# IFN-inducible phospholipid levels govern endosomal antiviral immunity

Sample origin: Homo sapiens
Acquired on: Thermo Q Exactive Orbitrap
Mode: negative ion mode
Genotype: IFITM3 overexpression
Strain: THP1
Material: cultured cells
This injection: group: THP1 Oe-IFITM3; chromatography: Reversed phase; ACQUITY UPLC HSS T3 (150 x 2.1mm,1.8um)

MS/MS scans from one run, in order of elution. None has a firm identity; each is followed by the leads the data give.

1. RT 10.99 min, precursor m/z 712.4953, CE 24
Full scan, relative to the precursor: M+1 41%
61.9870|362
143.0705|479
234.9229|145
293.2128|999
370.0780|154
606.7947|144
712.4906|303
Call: Tentative composition C39H71NO8P-.

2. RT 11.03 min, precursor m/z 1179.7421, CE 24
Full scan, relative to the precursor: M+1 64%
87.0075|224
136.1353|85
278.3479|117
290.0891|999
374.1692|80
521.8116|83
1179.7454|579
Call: C59H107N2O21-; most likely C59H108N2O21 as [M-H]-. No structure assigned. Likely class: Sphingolipids.
Chance of each structure for C59H108N2O21 [M-H]-: GM3 d18:1/18:0, CCCCCCCCCCCCCC=CC(O)C(COC1OC(CO)C(OC2OC(CO)C(O)C(OC3(C(=O)O)CC(O)C(NC(C)=O)C(C(O)C(O)CO)O3)C2O)C(O)C1O)NC(=O)CCCCCCCCCCCCCCCCC (0.43) | GM3 d20:1/16:0, CCCCCCCCCCCCCCCC=CC(O)C(COC1OC(CO)C(OC2OC(CO)C(O)C(OC3(C(=O)O)CC(O)C(NC(C)=O)C(C(O)C(O)CO)O3)C2O)C(O)C1O)NC(=O)CCCCCCCCCCCCCCC (0.07) | CCCCCCCCCCCCCC=CC(O)C(COC1OC(CO)C(OC2OC(CO)C(O)C(OC3C(C(=O)O)OC(C(O)C(O)CO)C(NC(C)=O)C3O)C2O)C(O)C1O)NC(=O)CCCCCCCCCCCCCCCCC (0.05) | GM3 d18:0/18:1, CCCCCCC=CCCCCCCCCCC(=O)NC(COC1OC(CO)C(OC2OC(CO)C(O)C(OC3(C(=O)O)CC(O)C(NC(C)=O)C(C(O)C(O)CO)O3)C2O)C(O)C1O)C(O)CCCCCCCCCCCCCCC (0.05) | none of these (0.40)
Fragment ions: 290.0891: C11H16NO8- | 1179.7454: precursor

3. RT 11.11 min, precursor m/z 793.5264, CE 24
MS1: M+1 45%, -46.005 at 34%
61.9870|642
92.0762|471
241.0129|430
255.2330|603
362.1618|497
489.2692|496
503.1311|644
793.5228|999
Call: Tentative composition C41H78O12P-. This ion alone may not settle the call.

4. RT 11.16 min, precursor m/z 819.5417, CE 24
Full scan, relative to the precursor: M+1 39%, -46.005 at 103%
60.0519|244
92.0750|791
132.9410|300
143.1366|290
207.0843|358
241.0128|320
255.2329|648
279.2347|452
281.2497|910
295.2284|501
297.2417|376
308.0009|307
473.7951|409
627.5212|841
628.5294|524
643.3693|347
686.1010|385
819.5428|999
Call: Tentative composition C43H80O12P-. This ion alone may not settle the call.

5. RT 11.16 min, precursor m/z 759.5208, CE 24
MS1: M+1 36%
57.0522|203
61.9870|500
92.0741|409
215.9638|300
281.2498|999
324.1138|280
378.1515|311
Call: Tentative composition C41H76O10P-.

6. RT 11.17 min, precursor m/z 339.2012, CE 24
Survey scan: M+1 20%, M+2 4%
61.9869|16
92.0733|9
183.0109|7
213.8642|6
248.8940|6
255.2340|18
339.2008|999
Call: Tentative composition C19H31O3S-.

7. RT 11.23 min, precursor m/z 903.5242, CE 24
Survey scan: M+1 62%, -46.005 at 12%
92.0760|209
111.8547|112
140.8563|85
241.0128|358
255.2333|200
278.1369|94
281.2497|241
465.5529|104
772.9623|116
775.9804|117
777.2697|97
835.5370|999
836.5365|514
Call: Tentative composition C44H81NaO15P-. Likely class: Glycerophospholipids. This ion alone may not settle the call.
Fragment ions: 255.2333: C16H31O2- | 281.2497: C18H33O2- | 835.5370: C43H80O13P- (loss of CHNaO2)

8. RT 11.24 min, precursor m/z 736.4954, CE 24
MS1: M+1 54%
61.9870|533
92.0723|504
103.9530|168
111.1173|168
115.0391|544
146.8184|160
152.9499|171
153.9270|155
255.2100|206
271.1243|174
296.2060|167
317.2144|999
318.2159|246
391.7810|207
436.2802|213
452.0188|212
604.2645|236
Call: Tentative composition C41H71NO8P-.

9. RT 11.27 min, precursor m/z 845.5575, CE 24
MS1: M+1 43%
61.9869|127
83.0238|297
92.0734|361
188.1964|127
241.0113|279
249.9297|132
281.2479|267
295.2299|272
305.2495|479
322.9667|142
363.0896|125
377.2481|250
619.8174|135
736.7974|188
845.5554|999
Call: Tentative composition C45H82O12P-.

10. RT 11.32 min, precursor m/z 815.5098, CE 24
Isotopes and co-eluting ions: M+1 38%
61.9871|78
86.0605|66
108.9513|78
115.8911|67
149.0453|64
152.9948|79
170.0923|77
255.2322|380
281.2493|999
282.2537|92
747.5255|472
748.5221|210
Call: The ion is C41H77NaO12P-. This ion alone may not settle the call.

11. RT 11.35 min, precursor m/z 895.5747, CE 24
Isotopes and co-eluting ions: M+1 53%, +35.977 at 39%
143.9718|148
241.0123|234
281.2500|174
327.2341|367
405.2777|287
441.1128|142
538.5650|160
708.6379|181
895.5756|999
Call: C49H84O12P-; most likely C49H85O12P as [M-H]-. No structure assigned. Likely class: Glycerophospholipids.
Fragment ions: 241.0123: C6H10O8P- | 281.2500: C18H33O2- | 327.2341: C22H31O2- | 405.2777: C21H42O5P- | 441.1128: C23H22O7P- | 895.5756: precursor

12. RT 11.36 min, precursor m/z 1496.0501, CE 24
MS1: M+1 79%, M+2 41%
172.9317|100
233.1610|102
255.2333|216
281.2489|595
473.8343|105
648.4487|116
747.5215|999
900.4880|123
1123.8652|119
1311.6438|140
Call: Tentative composition C80H153O20P2-. This ion alone may not settle the call. Some main peaks are unassigned, so the spectrum may be mixed.

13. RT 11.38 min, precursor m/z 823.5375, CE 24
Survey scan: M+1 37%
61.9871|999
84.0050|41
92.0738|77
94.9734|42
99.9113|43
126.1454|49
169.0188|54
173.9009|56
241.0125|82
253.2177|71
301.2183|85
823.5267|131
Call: Tentative composition C42H80O13P-. Some main peaks are unassigned, so the spectrum may be mixed.

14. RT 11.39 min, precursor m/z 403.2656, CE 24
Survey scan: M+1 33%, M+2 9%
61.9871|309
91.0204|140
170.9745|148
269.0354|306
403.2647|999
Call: The ion is C28H35O2-. May be an in-source fragment.

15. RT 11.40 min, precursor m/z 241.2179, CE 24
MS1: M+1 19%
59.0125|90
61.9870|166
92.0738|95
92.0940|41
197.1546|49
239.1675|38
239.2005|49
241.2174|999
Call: Tentative composition C15H29O2-. May be an in-source fragment.
